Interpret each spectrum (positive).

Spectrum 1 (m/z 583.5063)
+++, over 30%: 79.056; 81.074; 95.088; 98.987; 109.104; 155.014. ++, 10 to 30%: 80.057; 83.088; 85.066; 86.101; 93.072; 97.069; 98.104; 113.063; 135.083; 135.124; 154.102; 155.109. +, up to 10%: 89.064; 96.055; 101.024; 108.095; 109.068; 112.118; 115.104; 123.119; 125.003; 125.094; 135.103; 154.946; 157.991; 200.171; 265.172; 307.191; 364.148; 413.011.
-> No annotation. RT 185 s.

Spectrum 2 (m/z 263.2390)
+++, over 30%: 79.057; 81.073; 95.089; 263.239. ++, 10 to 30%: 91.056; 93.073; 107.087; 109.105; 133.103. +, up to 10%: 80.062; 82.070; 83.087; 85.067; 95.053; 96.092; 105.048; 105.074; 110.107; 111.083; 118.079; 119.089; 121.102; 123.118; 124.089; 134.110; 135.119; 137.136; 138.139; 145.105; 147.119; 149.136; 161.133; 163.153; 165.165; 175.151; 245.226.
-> Ion formula C18H31O+; adduct and structure open. Some main peaks are unassigned, so the spectrum may be mixed. RT 192 s.

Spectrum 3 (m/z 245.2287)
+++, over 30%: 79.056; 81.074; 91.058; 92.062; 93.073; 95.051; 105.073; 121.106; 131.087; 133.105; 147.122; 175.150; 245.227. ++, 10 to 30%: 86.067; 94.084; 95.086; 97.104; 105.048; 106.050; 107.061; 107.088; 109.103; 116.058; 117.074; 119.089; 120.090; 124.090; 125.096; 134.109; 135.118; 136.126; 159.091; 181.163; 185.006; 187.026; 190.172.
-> Best ion formula, uncertain: C18H29+. This ion alone may not settle the call. Some main peaks are unassigned, so the spectrum may be mixed. RT 192 s.

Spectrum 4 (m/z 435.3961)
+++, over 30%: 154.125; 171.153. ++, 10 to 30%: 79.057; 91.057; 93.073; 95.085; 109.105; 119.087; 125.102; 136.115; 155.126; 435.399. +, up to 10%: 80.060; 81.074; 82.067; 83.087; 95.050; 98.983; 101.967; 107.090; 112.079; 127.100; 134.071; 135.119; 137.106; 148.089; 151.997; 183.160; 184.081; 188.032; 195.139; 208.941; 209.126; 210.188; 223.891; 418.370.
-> Ion formula C27H51N2O2+; adduct and structure open. A better scan would help confirm this. Some main peaks are unassigned, so the spectrum may be mixed. RT 192 s.

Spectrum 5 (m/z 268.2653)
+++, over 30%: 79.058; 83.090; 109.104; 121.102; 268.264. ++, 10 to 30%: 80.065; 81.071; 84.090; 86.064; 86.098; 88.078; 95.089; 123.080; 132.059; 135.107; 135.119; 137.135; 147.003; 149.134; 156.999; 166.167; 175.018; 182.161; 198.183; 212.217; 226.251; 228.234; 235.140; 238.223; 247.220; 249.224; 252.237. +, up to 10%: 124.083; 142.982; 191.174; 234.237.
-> No confident match or formula. RT 193 s.

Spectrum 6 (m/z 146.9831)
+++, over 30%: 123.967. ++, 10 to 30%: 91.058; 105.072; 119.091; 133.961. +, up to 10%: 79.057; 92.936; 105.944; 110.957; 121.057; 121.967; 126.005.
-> Likely inorganic or metal-containing ion. A better scan would help confirm this. RT 194 s.

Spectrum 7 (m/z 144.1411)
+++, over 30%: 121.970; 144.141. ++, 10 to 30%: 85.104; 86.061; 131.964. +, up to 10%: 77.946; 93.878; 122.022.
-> Likely inorganic or metal-containing ion. A better scan would help confirm this. RT 198 s.

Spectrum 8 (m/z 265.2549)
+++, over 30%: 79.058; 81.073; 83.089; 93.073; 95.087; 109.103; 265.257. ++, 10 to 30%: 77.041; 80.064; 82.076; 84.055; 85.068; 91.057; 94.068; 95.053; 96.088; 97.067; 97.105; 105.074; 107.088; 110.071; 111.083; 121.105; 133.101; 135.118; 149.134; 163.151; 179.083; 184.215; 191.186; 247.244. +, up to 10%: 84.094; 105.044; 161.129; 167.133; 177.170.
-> Mass differences fit H2O to 247.244. RT 203 s.

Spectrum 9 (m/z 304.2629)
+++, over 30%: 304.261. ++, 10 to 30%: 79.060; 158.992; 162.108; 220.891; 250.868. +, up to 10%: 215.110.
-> Best ion formula, uncertain: C20H34NO+. A better scan would help confirm this. RT 203 s.

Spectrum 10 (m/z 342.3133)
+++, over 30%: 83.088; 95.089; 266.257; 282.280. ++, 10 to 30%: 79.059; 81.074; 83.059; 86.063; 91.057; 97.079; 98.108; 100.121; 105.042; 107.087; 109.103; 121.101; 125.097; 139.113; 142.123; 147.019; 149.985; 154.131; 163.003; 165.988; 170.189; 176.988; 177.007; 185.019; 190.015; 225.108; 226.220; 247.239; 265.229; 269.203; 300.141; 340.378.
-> Unassigned. RT 205 s.

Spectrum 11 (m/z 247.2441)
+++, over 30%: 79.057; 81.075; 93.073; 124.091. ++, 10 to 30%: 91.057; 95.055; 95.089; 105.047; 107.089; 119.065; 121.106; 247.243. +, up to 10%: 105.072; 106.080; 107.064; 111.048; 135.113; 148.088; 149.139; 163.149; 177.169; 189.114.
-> No confident match or formula. RT 206 s.

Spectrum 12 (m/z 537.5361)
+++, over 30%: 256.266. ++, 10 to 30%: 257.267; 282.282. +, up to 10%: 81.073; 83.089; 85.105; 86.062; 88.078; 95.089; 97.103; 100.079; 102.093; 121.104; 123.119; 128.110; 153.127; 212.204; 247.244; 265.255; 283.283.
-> Ranked ion formulas (unconfirmed): C34H69N2O2+ 0.38. RT 206 s.

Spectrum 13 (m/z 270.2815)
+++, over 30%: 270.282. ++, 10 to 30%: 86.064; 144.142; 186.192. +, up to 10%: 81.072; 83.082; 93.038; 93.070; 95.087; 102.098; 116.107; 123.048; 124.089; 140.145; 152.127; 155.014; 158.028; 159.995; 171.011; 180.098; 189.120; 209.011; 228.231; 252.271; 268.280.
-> Mass differences fit H2O to 252.271. RT 208 s.

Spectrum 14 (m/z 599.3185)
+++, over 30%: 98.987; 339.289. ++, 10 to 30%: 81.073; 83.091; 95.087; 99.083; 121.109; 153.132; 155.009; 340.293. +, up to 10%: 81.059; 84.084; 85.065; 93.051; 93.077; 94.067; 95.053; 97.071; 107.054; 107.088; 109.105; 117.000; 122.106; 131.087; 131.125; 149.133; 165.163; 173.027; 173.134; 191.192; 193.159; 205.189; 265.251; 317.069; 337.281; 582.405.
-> Probably LPI 18:1, C27H51O12P, as [M+H]+. RT 215 s.

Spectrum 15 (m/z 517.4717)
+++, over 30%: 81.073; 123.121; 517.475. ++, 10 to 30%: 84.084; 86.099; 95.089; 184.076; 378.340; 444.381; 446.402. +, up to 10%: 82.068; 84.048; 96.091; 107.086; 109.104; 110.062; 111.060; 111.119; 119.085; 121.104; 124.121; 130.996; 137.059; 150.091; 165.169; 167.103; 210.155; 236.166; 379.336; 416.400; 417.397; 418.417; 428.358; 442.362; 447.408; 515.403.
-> Best ion formula, uncertain: C33H61N2O2+. Some main peaks are unassigned, so the spectrum may be mixed. RT 218 s.

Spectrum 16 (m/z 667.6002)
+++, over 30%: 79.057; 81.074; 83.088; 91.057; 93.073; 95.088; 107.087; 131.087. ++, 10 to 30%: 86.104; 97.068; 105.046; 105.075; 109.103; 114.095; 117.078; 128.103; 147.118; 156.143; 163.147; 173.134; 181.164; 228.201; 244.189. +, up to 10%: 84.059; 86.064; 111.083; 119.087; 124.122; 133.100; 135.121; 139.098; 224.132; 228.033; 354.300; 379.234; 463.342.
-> No confident match or formula. RT 218 s.

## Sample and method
Organism: Mus musculus
Mass spectrometer: maXis
Study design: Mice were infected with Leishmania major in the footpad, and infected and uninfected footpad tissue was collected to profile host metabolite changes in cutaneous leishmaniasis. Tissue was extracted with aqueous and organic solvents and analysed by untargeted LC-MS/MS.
Material: ear tissue
Data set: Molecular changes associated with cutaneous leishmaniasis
